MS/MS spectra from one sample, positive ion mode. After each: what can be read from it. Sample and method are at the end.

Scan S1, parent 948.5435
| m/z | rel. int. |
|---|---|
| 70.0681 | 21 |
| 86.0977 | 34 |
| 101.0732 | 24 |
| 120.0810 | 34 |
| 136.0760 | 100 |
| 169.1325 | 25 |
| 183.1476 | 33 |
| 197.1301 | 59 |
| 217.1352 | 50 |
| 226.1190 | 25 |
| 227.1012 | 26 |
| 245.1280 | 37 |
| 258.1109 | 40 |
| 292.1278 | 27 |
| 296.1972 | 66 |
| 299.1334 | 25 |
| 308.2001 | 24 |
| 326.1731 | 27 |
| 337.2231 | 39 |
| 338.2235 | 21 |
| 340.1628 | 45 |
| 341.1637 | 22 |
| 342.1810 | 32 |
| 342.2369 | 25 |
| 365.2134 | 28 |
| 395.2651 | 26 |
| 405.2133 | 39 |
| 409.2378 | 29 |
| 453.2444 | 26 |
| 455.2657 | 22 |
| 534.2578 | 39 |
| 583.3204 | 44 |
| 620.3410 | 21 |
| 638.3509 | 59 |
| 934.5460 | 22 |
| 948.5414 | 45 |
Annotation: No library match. No formula scored well. By mass alone: 120.0810 C8H10N+. RT = 292 s

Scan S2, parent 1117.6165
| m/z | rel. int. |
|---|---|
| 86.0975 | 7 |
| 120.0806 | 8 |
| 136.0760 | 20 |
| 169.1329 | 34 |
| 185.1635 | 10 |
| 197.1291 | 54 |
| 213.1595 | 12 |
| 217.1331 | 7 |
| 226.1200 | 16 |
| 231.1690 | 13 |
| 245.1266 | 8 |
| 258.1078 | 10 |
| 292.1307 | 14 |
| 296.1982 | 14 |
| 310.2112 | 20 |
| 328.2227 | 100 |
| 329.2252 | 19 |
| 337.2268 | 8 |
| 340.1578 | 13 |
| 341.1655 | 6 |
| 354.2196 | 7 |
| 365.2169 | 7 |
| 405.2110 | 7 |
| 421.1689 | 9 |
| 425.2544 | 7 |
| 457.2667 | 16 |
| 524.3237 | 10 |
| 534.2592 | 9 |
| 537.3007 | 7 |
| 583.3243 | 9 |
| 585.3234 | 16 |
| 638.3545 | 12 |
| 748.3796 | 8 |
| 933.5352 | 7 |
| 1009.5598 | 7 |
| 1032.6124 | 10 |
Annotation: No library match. No formula scored well. By mass alone: 120.0806 C8H10N+, 86.0975 C5H12N+. RT = 293 s

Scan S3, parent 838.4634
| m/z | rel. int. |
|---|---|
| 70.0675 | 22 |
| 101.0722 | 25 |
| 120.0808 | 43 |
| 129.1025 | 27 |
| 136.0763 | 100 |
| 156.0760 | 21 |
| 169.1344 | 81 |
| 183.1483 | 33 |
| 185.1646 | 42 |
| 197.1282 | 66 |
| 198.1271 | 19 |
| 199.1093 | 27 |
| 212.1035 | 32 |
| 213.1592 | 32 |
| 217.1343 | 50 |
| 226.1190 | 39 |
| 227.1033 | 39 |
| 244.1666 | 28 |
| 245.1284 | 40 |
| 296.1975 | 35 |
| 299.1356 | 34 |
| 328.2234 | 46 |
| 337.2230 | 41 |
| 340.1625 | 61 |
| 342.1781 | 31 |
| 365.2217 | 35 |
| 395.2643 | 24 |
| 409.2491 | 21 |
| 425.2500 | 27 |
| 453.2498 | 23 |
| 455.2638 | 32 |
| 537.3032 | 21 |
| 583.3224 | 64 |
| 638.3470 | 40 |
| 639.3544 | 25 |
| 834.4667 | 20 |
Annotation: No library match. No formula scored well. By mass alone: 169.1344 C9H17N2O+, 136.0763 C8H10NO+, 120.0808 C8H10N+. RT = 293 s

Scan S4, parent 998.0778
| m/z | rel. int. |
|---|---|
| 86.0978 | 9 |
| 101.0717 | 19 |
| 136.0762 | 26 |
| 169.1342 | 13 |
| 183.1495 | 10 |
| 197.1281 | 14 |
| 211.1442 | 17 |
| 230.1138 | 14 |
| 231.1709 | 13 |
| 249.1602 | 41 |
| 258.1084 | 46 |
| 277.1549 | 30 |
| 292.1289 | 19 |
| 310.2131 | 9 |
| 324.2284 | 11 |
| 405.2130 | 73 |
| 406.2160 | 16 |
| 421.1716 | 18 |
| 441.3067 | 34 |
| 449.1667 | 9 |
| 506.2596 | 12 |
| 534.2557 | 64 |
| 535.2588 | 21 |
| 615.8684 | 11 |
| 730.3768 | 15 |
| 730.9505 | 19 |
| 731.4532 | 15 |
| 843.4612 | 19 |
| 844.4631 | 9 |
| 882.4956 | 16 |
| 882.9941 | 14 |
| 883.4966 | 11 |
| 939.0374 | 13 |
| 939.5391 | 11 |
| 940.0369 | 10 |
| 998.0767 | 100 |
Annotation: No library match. No formula scored well. By mass alone: 169.1342 C9H17N2O+, 136.0762 C8H10NO+, 101.0717 C4H9N2O+. RT = 296 s

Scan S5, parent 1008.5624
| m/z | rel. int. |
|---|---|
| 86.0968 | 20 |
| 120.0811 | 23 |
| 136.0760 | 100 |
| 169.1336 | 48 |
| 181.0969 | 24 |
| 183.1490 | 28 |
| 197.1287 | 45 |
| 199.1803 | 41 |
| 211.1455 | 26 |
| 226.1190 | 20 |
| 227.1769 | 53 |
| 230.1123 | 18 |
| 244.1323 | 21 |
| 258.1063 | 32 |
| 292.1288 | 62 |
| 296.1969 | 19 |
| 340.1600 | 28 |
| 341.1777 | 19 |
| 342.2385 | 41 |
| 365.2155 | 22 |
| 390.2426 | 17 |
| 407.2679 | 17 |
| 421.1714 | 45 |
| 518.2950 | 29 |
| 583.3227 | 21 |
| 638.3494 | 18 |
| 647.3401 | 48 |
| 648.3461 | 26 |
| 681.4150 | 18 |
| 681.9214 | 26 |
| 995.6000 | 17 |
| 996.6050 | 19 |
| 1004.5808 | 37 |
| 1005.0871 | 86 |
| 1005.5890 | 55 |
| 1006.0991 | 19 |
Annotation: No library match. No formula scored well. By mass alone: 120.0811 C8H10N+, 86.0968 C5H12N+. RT = 298 s

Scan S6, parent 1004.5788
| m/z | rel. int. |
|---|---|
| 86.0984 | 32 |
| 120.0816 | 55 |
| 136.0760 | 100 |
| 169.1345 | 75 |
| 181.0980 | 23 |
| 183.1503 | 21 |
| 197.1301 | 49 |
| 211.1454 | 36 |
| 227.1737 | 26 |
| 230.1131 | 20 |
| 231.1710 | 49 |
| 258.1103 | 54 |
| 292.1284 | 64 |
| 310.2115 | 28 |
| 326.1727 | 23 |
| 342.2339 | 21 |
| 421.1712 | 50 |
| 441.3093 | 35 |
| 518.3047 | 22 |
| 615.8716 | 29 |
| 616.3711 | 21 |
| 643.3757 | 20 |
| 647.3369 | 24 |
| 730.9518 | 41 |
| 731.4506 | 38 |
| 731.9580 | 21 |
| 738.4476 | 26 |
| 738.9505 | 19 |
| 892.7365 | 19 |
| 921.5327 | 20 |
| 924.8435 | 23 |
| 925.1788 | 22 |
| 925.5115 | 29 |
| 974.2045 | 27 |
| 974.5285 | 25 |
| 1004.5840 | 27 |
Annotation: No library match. No formula scored well. By mass alone: 169.1345 C9H17N2O+, 120.0816 C8H10N+. RT = 299 s

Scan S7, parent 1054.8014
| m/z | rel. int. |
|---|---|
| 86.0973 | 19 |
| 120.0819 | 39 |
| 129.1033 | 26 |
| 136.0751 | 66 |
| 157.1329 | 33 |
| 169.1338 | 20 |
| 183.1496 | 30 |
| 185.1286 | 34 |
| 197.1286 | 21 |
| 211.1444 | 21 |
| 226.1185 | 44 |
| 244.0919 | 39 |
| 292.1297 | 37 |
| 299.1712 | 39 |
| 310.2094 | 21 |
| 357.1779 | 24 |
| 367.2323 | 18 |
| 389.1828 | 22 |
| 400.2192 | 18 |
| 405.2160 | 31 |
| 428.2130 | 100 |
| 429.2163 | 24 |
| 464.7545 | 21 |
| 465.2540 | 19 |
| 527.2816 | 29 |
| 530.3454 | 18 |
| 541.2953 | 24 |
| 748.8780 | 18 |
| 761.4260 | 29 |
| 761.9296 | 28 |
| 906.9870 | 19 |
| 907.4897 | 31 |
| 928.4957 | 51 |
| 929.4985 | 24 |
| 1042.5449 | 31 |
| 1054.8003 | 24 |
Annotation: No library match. No formula scored well. By mass alone: 129.1033 C6H13N2O+, 120.0819 C8H10N+, 86.0973 C5H12N+. RT = 301 s

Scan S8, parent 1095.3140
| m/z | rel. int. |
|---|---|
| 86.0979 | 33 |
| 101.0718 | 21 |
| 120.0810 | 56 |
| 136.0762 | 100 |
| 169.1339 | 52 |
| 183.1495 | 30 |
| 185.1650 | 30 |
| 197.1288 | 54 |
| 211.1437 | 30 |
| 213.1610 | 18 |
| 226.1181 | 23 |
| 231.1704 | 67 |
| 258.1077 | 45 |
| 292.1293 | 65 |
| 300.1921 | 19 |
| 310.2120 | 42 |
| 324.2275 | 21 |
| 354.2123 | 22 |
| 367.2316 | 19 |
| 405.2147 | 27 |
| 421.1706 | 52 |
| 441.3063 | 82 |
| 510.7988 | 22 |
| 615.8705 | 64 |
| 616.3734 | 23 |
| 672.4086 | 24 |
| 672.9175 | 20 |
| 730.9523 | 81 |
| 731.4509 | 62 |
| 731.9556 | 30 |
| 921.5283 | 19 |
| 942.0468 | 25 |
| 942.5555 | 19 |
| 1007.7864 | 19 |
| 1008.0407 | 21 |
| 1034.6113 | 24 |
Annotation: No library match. No formula scored well. By mass alone: 136.0762 C8H10NO+, 120.0810 C8H10N+, 101.0718 C4H9N2O+. RT = 301 s

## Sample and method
Source given for the study: food metagenome
Mass spectrometer: maXis
Run details: extract: ethanol; method: C18 reversed-phase UHPLC, maXis Impact, positive mode; material: yogurt
Data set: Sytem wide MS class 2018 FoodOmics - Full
